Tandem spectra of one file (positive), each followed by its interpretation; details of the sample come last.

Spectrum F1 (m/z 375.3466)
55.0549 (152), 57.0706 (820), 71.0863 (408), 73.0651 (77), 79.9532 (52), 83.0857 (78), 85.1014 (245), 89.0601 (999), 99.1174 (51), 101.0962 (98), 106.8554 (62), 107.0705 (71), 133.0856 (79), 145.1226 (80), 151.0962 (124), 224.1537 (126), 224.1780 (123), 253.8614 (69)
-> Tentatively 1-[2-[2-(2-butoxyethoxy)ethoxy]ethoxy]dodecane, CCCCCCCCCCCCOCCOCCOCCOCCCC or a related isomer (C22H46O4, [M+H]+). Confidence 0.62. It comes off at 6.5 min.
Chance of each structure for C22H46O4 [M+H]+: 1-[2-[2-(2-butoxyethoxy)ethoxy]ethoxy]dodecane, CCCCCCCCCCCCOCCOCCOCCOCCCC: 0.62; 2-[2-(2-hexadecoxyethoxy)ethoxy]ethanol, CCCCCCCCCCCCCCCCOCCOCCOCCO: 0.09; none of these: 0.29

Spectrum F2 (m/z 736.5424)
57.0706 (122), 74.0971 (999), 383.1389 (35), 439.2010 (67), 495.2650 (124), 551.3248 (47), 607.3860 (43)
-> Tentative composition C51H71NNaO+. A better scan would help confirm this. Confidence 0.86. It comes off at 6.5 min.

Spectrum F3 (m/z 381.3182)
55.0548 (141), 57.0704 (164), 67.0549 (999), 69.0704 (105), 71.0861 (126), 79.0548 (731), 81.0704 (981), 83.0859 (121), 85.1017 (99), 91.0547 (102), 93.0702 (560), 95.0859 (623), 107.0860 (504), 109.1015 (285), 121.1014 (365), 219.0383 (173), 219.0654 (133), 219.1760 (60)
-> Low-mass fragments fit 107.0860 C8H11+, 95.0859 C7H11+, 93.0702 C7H9+, 81.0704 C6H9+, 79.0548 C6H7+. No confident formula. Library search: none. It comes off at 6.5 min.

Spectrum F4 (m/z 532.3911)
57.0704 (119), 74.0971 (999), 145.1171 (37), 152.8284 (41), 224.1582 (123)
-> Composition C32H55NO3P+; not identified further. A better scan would help confirm this. Confidence 0.90. It comes off at 6.5 min.

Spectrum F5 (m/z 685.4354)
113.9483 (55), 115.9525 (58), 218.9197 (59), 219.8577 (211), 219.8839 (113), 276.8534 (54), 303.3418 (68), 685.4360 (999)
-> Composition C42H63NaO4P+; not identified further. This ion alone may not settle the call. It comes off at 6.6 min.

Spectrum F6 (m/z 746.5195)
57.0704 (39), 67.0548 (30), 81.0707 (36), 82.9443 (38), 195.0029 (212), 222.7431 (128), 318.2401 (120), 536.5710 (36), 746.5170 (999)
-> Tentative composition C41H73NNaO9+. This ion alone may not settle the call. It comes off at 6.5 min.

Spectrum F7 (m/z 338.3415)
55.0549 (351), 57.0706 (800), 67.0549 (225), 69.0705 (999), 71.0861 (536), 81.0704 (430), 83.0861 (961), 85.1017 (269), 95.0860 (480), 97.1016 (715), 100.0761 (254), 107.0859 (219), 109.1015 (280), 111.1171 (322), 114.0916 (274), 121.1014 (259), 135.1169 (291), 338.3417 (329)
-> Assigned ions: 97.1016 C7H13+, 83.0861 C6H11+, 69.0705 C5H9+, 57.0706 C4H9+. Ion C22H44NO+, likely [M+H]+ of C22H43NO; structure open. Class: Fatty Acyls. Confidence 0.93. It comes off at 6.5 min.

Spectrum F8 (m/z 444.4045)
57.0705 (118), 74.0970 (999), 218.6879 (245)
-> Composition C26H54NO4+; not identified further. A better scan would help confirm this. Confidence 0.91. It comes off at 6.5 min.
Chance of each structure for C26H53NO4 [M+H]+: (1-hydroxy-3-octadecoxypropan-2-yl) N-butylcarbamate, CCCCCCCCCCCCCCCCCCOCC(CO)OC(=O)NCCCC: 0.12; none of these: 0.88

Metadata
Listed for the study as a whole: Botrytis cinerea, Bacillus subtilis
Acquired on: Q Exactive HF
This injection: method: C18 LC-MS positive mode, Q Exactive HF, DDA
Study: Botrytis-Bacillus - Interaction
Repository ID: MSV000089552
